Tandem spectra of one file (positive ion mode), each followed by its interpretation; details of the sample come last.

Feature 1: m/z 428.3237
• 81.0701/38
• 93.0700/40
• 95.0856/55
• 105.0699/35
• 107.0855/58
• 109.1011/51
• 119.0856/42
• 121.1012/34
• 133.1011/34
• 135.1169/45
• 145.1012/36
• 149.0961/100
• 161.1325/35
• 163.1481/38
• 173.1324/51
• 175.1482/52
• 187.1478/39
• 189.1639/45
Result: Tentative composition C28H43O3+. What was isolated is the M+1 isotope of that ion. RT 5.0 min.

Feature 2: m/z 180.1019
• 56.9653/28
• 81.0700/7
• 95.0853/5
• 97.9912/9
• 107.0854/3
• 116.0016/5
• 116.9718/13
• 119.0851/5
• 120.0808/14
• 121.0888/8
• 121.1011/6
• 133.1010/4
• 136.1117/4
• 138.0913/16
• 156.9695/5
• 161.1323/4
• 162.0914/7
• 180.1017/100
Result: The ion is C10H14NO2+. RT 4.9 min.
Peak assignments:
  m/z 81.0700 C6H9+ loss of C4H5NO2
  m/z 95.0853 C7H11+ loss of C3H3NO2
  m/z 107.0854 C8H11+ loss of C2H3NO2
  m/z 119.0851 C9H11+ loss of CH3NO2
  m/z 120.0808 C8H10N+ loss of C2H4O2
  m/z 121.0888 C8H11N+•
  m/z 121.1011 C9H13+ loss of CHNO2
  m/z 136.1117 C9H14N+ loss of CO2
  m/z 138.0913 C8H12NO+ loss of C2H2O
  m/z 162.0914 C10H12NO+ loss of H2O
  m/z 180.1017 precursor

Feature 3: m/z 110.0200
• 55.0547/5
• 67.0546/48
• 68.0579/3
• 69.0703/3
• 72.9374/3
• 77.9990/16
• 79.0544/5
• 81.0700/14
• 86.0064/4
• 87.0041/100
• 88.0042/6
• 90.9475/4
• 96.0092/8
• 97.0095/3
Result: Not annotated. RT 4.9 min.

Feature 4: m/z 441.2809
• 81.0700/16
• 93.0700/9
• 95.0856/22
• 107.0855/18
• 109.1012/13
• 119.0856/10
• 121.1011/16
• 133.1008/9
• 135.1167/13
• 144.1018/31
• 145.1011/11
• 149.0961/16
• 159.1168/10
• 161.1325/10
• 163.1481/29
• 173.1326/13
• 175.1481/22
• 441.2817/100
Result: Tentative composition C20H43NO7P+. What was isolated is the M+1 isotope of that ion. RT 4.9 min.

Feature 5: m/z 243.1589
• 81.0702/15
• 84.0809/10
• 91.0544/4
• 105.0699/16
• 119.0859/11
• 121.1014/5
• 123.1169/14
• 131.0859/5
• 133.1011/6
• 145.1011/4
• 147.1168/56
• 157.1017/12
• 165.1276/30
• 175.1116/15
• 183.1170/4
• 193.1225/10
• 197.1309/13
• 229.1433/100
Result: Tentatively the lipid FA 12:2;O2 methyl ester (C13H22O4, [M+H]+). RT 5.0 min.
Peak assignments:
  m/z 81.0702 C6H9+
  m/z 105.0699 C8H9+
  m/z 119.0859 C9H11+
  m/z 121.1014 C9H13+
  m/z 123.1169 C9H15+
  m/z 131.0859 C10H11+
  m/z 133.1011 C10H13+
  m/z 145.1011 C11H13+ loss of C2H10O4
  m/z 147.1168 C11H15+ loss of C2H8O4
  m/z 157.1017 C12H13+ loss of CH10O4
  m/z 165.1276 C11H17O+ loss of C2H6O3
  m/z 175.1116 C12H15O+ loss of CH8O3
  m/z 193.1225 C12H17O2+ loss of CH6O2
  m/z 229.1433 C12H21O4+ loss of CH2

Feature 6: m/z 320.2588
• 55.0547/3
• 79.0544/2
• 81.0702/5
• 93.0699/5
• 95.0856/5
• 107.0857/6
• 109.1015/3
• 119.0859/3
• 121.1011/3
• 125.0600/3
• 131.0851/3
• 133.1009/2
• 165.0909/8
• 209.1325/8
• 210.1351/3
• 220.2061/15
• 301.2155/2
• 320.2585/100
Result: C20H34NO2+; most likely C20H33NO2 as [M+H]+. No structure assigned. RT 5.0 min.
Chance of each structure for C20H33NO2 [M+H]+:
  CC=C(C)C(=O)OC1CC2CCCC3CCCC(C)(C1CC)N32 (in silico): 0.15
  other: 0.85
Peak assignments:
  m/z 55.0547 C4H7+
  m/z 79.0544 C6H7+
  m/z 81.0702 C6H9+
  m/z 93.0699 C7H9+
  m/z 95.0856 C7H11+
  m/z 107.0857 C8H11+
  m/z 109.1015 C8H13+
  m/z 119.0859 C9H11+
  m/z 121.1011 C9H13+
  m/z 125.0600 C7H9O2+
  m/z 131.0851 C10H11+
  m/z 133.1009 C10H13+
  m/z 165.0909 C10H13O2+
  m/z 220.2061 C15H26N+
  m/z 320.2585 precursor

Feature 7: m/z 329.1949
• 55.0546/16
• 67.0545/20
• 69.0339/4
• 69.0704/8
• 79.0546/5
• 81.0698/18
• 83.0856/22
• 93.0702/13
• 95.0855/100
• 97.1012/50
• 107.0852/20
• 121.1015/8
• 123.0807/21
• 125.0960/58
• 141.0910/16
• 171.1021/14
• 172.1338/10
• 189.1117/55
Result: C17H29O6+; most likely C17H28O6 as [M+H]+. No structure assigned. RT 4.8 min.
Peak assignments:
  m/z 55.0546 C4H7+
  m/z 67.0545 C5H7+
  m/z 69.0339 C4H5O+
  m/z 69.0704 C5H9+
  m/z 79.0546 C6H7+
  m/z 81.0698 C6H9+
  m/z 83.0856 C6H11+
  m/z 93.0702 C7H9+
  m/z 95.0855 C7H11+
  m/z 97.1012 C7H13+
  m/z 107.0852 C8H11+
  m/z 121.1015 C9H13+
  m/z 123.0807 C8H11O+
  m/z 125.0960 C8H13O+
  m/z 141.0910 C8H13O2+
  m/z 171.1021 C9H15O3+
  m/z 189.1117 C9H17O4+

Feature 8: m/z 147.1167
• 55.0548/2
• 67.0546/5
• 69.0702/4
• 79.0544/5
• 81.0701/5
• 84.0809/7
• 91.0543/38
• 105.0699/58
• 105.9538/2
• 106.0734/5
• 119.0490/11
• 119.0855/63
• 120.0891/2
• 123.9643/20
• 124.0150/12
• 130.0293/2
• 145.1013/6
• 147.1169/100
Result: Losses from the precursor: C2H4 to 119.0855, C3H6 to 105.0699, C4H8 to 91.0543. Low-mass fragments fit 145.1013 C11H13+, 119.0855 C9H11+, 105.0699 C8H9+, 91.0543 C7H7+, 81.0701 C6H9+, 79.0544 C6H7+, 69.0702 C5H9+, 67.0546 C5H7+. Often a marker: 91.0543 (benzyl or tropylium); isomers are possible. RT 4.8 min.

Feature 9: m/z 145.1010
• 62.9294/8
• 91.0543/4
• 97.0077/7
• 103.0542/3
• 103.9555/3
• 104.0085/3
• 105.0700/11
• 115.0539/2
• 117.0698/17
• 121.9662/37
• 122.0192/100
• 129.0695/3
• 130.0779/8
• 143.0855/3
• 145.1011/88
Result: The ion is C11H13+. This scan alone may not settle the call. Much of the strong signal is not assigned to this ion. RT 4.9 min.

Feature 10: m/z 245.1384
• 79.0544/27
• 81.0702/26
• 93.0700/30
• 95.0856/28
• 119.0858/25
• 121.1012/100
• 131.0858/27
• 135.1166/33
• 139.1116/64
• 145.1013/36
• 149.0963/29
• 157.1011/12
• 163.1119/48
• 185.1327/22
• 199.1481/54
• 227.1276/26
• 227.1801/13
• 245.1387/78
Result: C12H21O5+; most likely C12H20O5 as [M+H]+. No structure assigned. RT 4.9 min.
Chance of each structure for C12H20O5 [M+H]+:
  Pandangolide 1a, CC1CCCCCC(O)C(=O)C(O)CC(=O)O1: 0.04
  6-[5-(carboxymethyl)oxolan-2-yl]hexanoic acid, O=C(O)CCCCCC1CCC(CC(=O)O)O1: 0.04
  O=C(O)CCCCCCCC1OC(=O)CC1O: 0.03
  other: 0.89
Peak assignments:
  m/z 79.0544 C6H7+
  m/z 81.0702 C6H9+
  m/z 93.0700 C7H9+
  m/z 95.0856 C7H11+
  m/z 119.0858 C9H11+
  m/z 121.1012 C9H13+
  m/z 131.0858 C10H11+
  m/z 135.1166 C10H15+
  m/z 139.1116 C9H15O+
  m/z 145.1013 C11H13+
  m/z 149.0963 C10H13O+ loss of C2H8O4
  m/z 163.1119 C11H15O+ loss of CH6O4
  m/z 227.1276 C12H19O4+ loss of H2O
  m/z 245.1387 precursor

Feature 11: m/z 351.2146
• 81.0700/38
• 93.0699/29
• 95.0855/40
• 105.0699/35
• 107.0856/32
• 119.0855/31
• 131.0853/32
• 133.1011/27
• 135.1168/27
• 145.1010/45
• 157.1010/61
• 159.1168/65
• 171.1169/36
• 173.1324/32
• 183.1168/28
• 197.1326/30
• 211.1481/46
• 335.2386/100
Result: Tentative composition C20H31O5+. RT 4.9 min.
Peak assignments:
  m/z 81.0700 C6H9+
  m/z 93.0699 C7H9+
  m/z 95.0855 C7H11+
  m/z 105.0699 C8H9+
  m/z 107.0856 C8H11+
  m/z 119.0855 C9H11+
  m/z 131.0853 C10H11+
  m/z 133.1011 C10H13+
  m/z 135.1168 C10H15+
  m/z 145.1010 C11H13+
  m/z 157.1010 C12H13+
  m/z 159.1168 C12H15+
  m/z 171.1169 C13H15+
  m/z 173.1324 C13H17+
  m/z 183.1168 C14H15+

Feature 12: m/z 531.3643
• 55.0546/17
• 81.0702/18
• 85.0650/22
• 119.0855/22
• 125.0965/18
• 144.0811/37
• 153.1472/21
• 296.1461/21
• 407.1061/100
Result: Tentative composition C30H52NaO6+. This scan alone may not settle the call. RT 4.9 min.

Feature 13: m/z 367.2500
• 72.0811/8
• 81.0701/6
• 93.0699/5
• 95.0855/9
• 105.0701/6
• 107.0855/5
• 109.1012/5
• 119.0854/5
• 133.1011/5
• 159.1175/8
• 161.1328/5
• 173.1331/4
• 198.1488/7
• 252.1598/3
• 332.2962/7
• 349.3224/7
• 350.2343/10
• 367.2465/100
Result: Tentative composition C21H35O5+. RT 4.8 min.
Peak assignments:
  m/z 81.0701 C6H9+
  m/z 93.0699 C7H9+
  m/z 95.0855 C7H11+
  m/z 105.0701 C8H9+
  m/z 107.0855 C8H11+
  m/z 109.1012 C8H13+
  m/z 119.0854 C9H11+
  m/z 133.1011 C10H13+
  m/z 159.1175 C12H15+
  m/z 161.1328 C12H17+
  m/z 173.1331 C13H17+
  m/z 367.2465 precursor

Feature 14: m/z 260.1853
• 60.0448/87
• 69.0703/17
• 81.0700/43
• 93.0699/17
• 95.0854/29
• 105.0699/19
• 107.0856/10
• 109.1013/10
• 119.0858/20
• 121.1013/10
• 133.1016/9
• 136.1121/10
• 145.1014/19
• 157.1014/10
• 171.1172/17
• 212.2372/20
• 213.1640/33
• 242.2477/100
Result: The ion is C13H26NO4+. This ion alone may not settle the call. RT 5.0 min.
Peak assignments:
  m/z 69.0703 C5H9+
  m/z 81.0700 C6H9+
  m/z 93.0699 C7H9+
  m/z 95.0854 C7H11+
  m/z 105.0699 C8H9+
  m/z 107.0856 C8H11+
  m/z 109.1013 C8H13+
  m/z 119.0858 C9H11+
  m/z 121.1013 C9H13+
  m/z 133.1016 C10H13+
  m/z 145.1014 C11H13+
  m/z 157.1014 C12H13+
  m/z 171.1172 C13H15+ loss of H11NO4

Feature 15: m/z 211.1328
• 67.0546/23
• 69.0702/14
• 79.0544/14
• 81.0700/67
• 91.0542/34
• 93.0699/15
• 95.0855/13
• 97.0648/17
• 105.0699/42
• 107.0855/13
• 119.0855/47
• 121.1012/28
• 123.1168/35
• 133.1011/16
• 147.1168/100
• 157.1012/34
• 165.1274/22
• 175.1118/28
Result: Tentatively the lipid FA 12:2;O2 (C12H20O4, [M+H-H2O]+). RT 5.0 min.
Peak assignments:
  m/z 67.0546 C5H7+
  m/z 69.0702 C5H9+
  m/z 79.0544 C6H7+
  m/z 81.0700 C6H9+
  m/z 91.0542 C7H7+
  m/z 93.0699 C7H9+
  m/z 95.0855 C7H11+
  m/z 97.0648 C6H9O+
  m/z 105.0699 C8H9+
  m/z 107.0855 C8H11+
  m/z 119.0855 C9H11+ loss of C3H8O3
  m/z 121.1012 C9H13+ loss of C3H6O3
  m/z 123.1168 C9H15+ loss of C3H4O3
  m/z 133.1011 C10H13+ loss of C2H6O3
  m/z 147.1168 C11H15+ loss of CH2O2 + H2O
  m/z 157.1012 C12H13+ loss of 3 H2O
  m/z 165.1274 C11H17O+ loss of CH2O2
  m/z 175.1118 C12H15O+ loss of 2 H2O

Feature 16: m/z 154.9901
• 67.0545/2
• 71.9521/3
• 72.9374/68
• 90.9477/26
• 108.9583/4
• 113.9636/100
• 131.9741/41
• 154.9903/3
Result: Reads as inorganic or metal-containing ion. RT 4.9 min.

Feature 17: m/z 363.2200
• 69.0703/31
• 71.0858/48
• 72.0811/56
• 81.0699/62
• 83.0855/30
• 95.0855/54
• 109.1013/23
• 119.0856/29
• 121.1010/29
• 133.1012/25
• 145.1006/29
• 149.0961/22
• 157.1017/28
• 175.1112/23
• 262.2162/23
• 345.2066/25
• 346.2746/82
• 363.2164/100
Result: Low-mass fragments fit 157.1017 C12H13+, 149.0961 C10H13O+, 145.1006 C11H13+, 133.1012 C10H13+, 121.1010 C9H13+, 119.0856 C9H11+, 109.1013 C8H13+, 95.0855 C7H11+, 83.0855 C6H11+, 81.0699 C6H9+, 72.0811 C4H10N+, 71.0858 C5H11+, 69.0703 C5H9+. RT 4.9 min.

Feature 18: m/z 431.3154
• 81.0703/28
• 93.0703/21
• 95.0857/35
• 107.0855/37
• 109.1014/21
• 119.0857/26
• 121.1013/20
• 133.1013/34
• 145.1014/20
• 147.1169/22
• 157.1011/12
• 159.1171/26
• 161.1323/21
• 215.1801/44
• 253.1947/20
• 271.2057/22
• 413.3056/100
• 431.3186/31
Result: [M+H-2H2O]+ of C27H46O6; probably CC(CCCC(CO)C(=O)O)C1CCC2C3C(O)CC4CC(O)CCC4(C)C3CC(O)C12C or a near isomer. RT 5.0 min.
Chance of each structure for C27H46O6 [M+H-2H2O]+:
  CC(CCCC(CO)C(=O)O)C1CCC2C3C(O)CC4CC(O)CCC4(C)C3CC(O)C12C: 0.31
  CC(CCC(O)C(C)C(=O)O)C1CCC2C3C(O)CC4CC(O)CCC4(C)C3CC(O)C12C: 0.07
  CC(CC(O)CC(C)C1CCC2C3C(O)CC4CC(O)CCC4(C)C3CC(O)C12C)C(=O)O: 0.04
  other: 0.58
Peak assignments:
  m/z 81.0703 C6H9+
  m/z 93.0703 C7H9+
  m/z 95.0857 C7H11+
  m/z 107.0855 C8H11+
  m/z 109.1014 C8H13+
  m/z 119.0857 C9H11+
  m/z 121.1013 C9H13+
  m/z 133.1013 C10H13+
  m/z 145.1014 C11H13+
  m/z 147.1169 C11H15+
  m/z 157.1011 C12H13+
  m/z 159.1171 C12H15+
  m/z 161.1323 C12H17+
  m/z 215.1801 C16H23+
  m/z 253.1947 C19H25+
  m/z 271.2057 C19H27O+
  m/z 413.3056 C27H41O3+ loss of H2O
  m/z 431.3186 precursor

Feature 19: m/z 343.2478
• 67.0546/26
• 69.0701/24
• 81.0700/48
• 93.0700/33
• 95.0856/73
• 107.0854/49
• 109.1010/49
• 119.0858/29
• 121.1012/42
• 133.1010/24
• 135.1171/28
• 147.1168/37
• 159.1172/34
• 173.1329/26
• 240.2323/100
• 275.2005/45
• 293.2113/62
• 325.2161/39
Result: C19H35O5+; most likely C19H34O5 as [M+H]+. No structure assigned. RT 5.0 min.
Peak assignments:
  m/z 67.0546 C5H7+
  m/z 69.0701 C5H9+
  m/z 81.0700 C6H9+
  m/z 93.0700 C7H9+
  m/z 95.0856 C7H11+
  m/z 107.0854 C8H11+
  m/z 109.1010 C8H13+
  m/z 119.0858 C9H11+
  m/z 121.1012 C9H13+
  m/z 133.1010 C10H13+
  m/z 135.1171 C10H15+
  m/z 147.1168 C11H15+
  m/z 159.1172 C12H15+
  m/z 173.1329 C13H17+
  m/z 275.2005 C18H27O2+ loss of CH8O3
  m/z 293.2113 C18H29O3+ loss of CH6O2

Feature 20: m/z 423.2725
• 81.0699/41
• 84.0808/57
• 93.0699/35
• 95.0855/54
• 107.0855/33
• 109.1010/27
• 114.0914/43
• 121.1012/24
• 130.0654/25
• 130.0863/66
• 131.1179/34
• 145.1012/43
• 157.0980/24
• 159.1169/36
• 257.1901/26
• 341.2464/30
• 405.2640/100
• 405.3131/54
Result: Low-mass fragments fit 159.1169 C12H15+, 145.1012 C11H13+, 131.1179 C6H15N2O+, 130.0863 C6H12NO2+, 130.0654 C9H8N+, 121.1012 C9H13+, 114.0914 C6H12NO+, 109.1010 C8H13+, 107.0855 C8H11+, 95.0855 C7H11+, 93.0699 C7H9+, 84.0808 C5H10N+, 81.0699 C6H9+. Often a marker: 130.0654 (indole methylene), 84.0808 (lysine or pipecolate immonium); isomers are possible. RT 4.9 min.

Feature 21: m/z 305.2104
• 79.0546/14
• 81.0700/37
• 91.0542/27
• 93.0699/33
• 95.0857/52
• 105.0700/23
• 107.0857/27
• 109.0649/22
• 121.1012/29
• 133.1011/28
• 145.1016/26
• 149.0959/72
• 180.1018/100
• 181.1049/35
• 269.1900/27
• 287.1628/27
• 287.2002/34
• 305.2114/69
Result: The ion is C19H29O3+. RT 4.8 min.
Peak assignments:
  m/z 79.0546 C6H7+
  m/z 81.0700 C6H9+
  m/z 91.0542 C7H7+
  m/z 93.0699 C7H9+
  m/z 95.0857 C7H11+
  m/z 105.0700 C8H9+
  m/z 107.0857 C8H11+
  m/z 109.0649 C7H9O+
  m/z 121.1012 C9H13+
  m/z 133.1011 C10H13+
  m/z 145.1016 C11H13+
  m/z 149.0959 C10H13O+
  m/z 269.1900 C19H25O+ loss of 2 H2O
  m/z 287.2002 C19H27O2+ loss of H2O
  m/z 305.2114 precursor

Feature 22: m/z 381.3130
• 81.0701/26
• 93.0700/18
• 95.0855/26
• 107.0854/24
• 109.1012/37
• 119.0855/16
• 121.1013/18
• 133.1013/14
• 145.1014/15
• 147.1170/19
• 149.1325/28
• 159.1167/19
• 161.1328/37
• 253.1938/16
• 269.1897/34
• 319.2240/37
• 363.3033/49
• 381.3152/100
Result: Tentative composition C27H41O+. RT 4.9 min.
Peak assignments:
  m/z 81.0701 C6H9+
  m/z 93.0700 C7H9+
  m/z 95.0855 C7H11+
  m/z 107.0854 C8H11+
  m/z 109.1012 C8H13+
  m/z 119.0855 C9H11+
  m/z 121.1013 C9H13+
  m/z 133.1013 C10H13+
  m/z 145.1014 C11H13+
  m/z 147.1170 C11H15+
  m/z 149.1325 C11H17+
  m/z 159.1167 C12H15+
  m/z 161.1328 C12H17+
  m/z 269.1897 C19H25O+
  m/z 363.3033 C27H39+ loss of H2O
  m/z 381.3152 precursor

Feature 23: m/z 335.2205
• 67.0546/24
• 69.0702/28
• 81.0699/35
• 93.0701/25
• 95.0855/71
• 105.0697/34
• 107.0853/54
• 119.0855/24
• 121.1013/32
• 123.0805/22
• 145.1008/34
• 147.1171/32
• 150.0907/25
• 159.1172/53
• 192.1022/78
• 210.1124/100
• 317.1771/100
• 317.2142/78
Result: Tentative composition C18H32NaO4+. This ion alone may not settle the call. RT 4.8 min.
Peak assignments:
  m/z 67.0546 C5H7+
  m/z 69.0702 C5H9+
  m/z 81.0699 C6H9+
  m/z 93.0701 C7H9+
  m/z 95.0855 C7H11+
  m/z 105.0697 C8H9+
  m/z 107.0853 C8H11+
  m/z 119.0855 C9H11+
  m/z 121.1013 C9H13+
  m/z 123.0805 C8H11O+
  m/z 145.1008 C11H13+
  m/z 147.1171 C11H15+
  m/z 159.1172 C12H15+

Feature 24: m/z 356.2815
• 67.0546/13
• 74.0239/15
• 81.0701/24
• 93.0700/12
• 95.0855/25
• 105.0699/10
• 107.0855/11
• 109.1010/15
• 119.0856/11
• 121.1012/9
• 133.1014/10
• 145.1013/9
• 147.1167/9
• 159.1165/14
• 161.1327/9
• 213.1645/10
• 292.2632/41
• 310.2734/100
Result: Low-mass fragments fit 147.1167 C11H15+, 145.1013 C11H13+, 133.1014 C10H13+, 121.1012 C9H13+, 119.0856 C9H11+, 109.1010 C8H13+, 107.0855 C8H11+, 105.0699 C8H9+, 95.0855 C7H11+, 93.0700 C7H9+, 81.0701 C6H9+, 74.0239 C2H4NO2+, 67.0546 C5H7+. RT 4.8 min.

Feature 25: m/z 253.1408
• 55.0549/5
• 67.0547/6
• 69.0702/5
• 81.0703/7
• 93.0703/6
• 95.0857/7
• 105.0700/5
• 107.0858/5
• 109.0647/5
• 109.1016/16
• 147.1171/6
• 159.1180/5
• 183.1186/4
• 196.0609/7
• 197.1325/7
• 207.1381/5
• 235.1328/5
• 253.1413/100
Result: Tentative composition C12H22NaO4+. This scan alone may not settle the call. RT 5.0 min.
Peak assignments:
  m/z 55.0549 C4H7+
  m/z 67.0547 C5H7+
  m/z 69.0702 C5H9+
  m/z 81.0703 C6H9+
  m/z 93.0703 C7H9+
  m/z 95.0857 C7H11+
  m/z 105.0700 C8H9+
  m/z 107.0858 C8H11+
  m/z 109.0647 C7H9O+
  m/z 109.1016 C8H13+
  m/z 147.1171 C11H15+
  m/z 253.1413 precursor

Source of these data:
Organism or sample type: Mus musculus
Acquired on: Q Exactive
Preparation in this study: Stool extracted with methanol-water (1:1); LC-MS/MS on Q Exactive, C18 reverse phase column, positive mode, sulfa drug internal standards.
Run details: latitude and longitude as deposited: 42.06 N, 87.67 W; strain: C57BL/6N; sleep: sleep deprivation; extract: methanol-water (1:1); material: stool; method: C18 reverse phase, positive mode, Q Exactive; treatment: MV; time: pre sleep deprivation
Project: ONR Primary - Stool
